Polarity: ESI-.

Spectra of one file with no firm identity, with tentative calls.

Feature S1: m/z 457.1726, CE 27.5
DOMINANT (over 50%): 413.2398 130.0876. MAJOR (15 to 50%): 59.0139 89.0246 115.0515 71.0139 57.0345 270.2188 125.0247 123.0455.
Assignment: Best ion formula, uncertain: C21H29O11-.
Annotated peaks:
- m/z 125.0247 C6H5O3-
- m/z 123.0455 C7H7O2-
- m/z 89.0246 C3H5O3-
- m/z 71.0139 C3H3O2-
- m/z 59.0139 C2H3O2-
- m/z 57.0345 C3H5O-

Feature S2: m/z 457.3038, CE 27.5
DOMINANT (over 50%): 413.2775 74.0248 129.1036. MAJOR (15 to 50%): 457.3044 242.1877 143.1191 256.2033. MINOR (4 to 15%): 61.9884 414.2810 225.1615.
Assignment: Best ion formula, uncertain: C22H41N4O6-.
Annotated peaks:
- m/z 457.3044 precursor
- m/z 413.2775 C20H37N4O5- loss of C2H4O
- m/z 256.2033 C13H26N3O2-
- m/z 242.1877 C12H24N3O2-
- m/z 225.1615 C12H21N2O2-
- m/z 143.1191 C7H15N2O-
- m/z 129.1036 C6H13N2O-
- m/z 74.0248 C2H4NO2-

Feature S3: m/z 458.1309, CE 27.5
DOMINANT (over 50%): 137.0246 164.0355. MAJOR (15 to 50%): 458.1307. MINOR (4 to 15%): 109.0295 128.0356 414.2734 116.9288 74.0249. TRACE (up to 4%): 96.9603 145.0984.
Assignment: Likely formula C19H25NO12 ([M-H]-, ion C19H24NO12-).
Annotated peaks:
- m/z 458.1307 precursor
- m/z 164.0355 C8H6NO3-
- m/z 137.0246 C7H5O3-
- m/z 128.0356 C5H6NO3-
- m/z 109.0295 C6H5O2-
- m/z 74.0249 C2H4NO2-

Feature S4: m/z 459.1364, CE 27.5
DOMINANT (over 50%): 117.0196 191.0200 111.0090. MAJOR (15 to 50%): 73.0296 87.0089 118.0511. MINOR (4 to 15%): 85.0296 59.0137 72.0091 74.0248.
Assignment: Best ion formula, uncertain: C16H27O15-.
Annotated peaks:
- m/z 191.0200 C6H7O7-
- m/z 117.0196 C4H5O4-
- m/z 111.0090 C5H3O3-
- m/z 87.0089 C3H3O3-
- m/z 85.0296 C4H5O2-
- m/z 73.0296 C3H5O2-
- m/z 59.0137 C2H3O2-

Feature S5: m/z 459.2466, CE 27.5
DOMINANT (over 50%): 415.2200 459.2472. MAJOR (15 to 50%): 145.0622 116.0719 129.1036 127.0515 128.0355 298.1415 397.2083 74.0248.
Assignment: Best ion formula, uncertain: C20H35N4O8-.
Structure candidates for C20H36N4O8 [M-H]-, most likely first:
- CC(C)CC(NC(=O)C(N)CCC(=O)O)C(=O)NC(C(=O)NC(C(=O)O)C(C)C)C(C)O (in silico) (0.04)
- CCCC(NC(=O)C(NC(=O)C(CC(C)C)NC(=O)C(N)CCC(=O)O)C(C)O)C(=O)O (in silico) (0.03)
- CCC(C)C(NC(=O)C(N)CCC(=O)O)C(=O)NC(C(=O)NC(C(=O)O)C(C)C)C(C)O (in silico) (0.03)
- none of these (0.90)
Annotated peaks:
- m/z 459.2472 precursor
- m/z 415.2200 C18H31N4O7- loss of C2H4O
- m/z 298.1415 C13H20N3O5-
- m/z 145.0622 C5H9N2O3-
- m/z 129.1036 C6H13N2O-
- m/z 128.0355 C5H6NO3-
- m/z 127.0515 C5H7N2O2-
- m/z 116.0719 C5H10NO2-
- m/z 74.0248 C2H4NO2-

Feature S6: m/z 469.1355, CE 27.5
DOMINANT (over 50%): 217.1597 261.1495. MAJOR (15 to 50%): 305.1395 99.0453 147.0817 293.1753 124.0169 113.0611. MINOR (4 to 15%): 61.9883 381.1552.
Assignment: Likely metal adduct ion.

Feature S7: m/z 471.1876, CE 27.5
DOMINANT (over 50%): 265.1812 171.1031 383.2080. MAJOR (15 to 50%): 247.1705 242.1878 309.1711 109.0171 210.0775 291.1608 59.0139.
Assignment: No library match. Formula: undetermined. By mass alone: 171.1031 C9H15O3-, 59.0139 C2H3O2-.

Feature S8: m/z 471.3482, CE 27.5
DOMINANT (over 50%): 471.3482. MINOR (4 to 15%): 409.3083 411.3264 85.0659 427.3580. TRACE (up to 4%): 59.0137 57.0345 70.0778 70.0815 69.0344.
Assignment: Ion formula C30H47O4-; adduct and structure open.

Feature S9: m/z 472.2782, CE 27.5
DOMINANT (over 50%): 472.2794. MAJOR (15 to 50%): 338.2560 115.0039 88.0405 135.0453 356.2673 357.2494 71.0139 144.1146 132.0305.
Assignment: Best ion formula, uncertain: C21H38N5O7-.
Structure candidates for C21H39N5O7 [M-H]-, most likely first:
- CC(C)CC(NC(=O)C(NC(=O)C(N)CCCCN)C(C)C)C(=O)NC(CC(=O)O)C(=O)O (0.14)
- CCC(C)C(NC(=O)C(N)CCCCN)C(=O)NC(C(=O)NC(CC(=O)O)C(=O)O)C(C)C (in silico) (0.03)
- none of these (0.83)
Annotated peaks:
- m/z 472.2794 precursor
- m/z 356.2673 C17H34N5O3-
- m/z 144.1146 C6H14N3O-
- m/z 135.0453 C8H7O2-
- m/z 132.0305 C4H6NO4-
- m/z 115.0039 C4H3O4-
- m/z 88.0405 C3H6NO2-
- m/z 71.0139 C3H3O2-

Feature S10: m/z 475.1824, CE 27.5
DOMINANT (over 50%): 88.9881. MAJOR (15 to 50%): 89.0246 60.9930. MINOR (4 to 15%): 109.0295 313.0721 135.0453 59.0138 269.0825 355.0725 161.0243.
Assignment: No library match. Formula: undetermined. By mass alone: 109.0295 C6H5O2-, 89.0246 C3H5O3-. Possible markers: 89.0246 (lactate).

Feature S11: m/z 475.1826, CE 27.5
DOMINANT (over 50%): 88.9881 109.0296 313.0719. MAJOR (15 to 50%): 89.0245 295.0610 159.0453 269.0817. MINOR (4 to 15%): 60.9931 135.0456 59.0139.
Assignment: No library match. Formula: undetermined. By mass alone: 109.0296 C6H5O2-, 89.0245 C3H5O3-, 59.0139 C2H3O2-. Possible markers: 89.0245 (lactate).

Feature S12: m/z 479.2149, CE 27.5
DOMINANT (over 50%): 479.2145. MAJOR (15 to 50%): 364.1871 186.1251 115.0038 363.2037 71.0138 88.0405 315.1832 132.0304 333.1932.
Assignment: Likely formula C22H32N4O8 ([M-H]-, ion C22H31N4O8-).
Annotated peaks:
- m/z 479.2145 precursor
- m/z 315.1832 C17H23N4O2-
- m/z 186.1251 C8H16N3O2-
- m/z 132.0304 C4H6NO4-
- m/z 115.0038 C4H3O4-
- m/z 88.0405 C3H6NO2-
- m/z 71.0138 C3H3O2-

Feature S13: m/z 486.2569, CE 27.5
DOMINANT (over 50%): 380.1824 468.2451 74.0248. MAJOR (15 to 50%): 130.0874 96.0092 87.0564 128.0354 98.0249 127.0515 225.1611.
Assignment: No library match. Formula: undetermined. By mass alone: 130.0874 C6H12NO2-, 128.0354 C5H6NO3-, 127.0515 C5H7N2O2-, 98.0249 C4H4NO2-, 96.0092 C4H2NO2-, 87.0564 C3H7N2O-, 74.0248 C2H4NO2-. Possible markers: 74.0248 (glycinate).

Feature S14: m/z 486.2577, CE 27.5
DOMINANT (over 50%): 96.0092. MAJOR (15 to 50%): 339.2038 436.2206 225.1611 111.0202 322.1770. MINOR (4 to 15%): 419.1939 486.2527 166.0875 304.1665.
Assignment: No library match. Formula: undetermined. By mass alone: 111.0202 C4H3N2O2-, 96.0092 C4H2NO2-.

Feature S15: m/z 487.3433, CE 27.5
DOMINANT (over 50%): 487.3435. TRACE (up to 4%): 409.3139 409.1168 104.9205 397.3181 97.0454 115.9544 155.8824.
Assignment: Ion formula C30H47O5-; adduct and structure open.
